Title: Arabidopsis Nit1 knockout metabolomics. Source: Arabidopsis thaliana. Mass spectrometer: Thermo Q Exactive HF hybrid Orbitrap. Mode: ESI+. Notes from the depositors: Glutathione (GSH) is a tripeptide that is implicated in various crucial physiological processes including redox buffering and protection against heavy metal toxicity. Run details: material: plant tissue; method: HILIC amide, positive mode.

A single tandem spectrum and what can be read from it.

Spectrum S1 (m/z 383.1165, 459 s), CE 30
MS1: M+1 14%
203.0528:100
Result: Ion formula probably C12H24NaO12+. A better scan would help confirm this.
Annotated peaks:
  203.0528: C6H12NaO6+
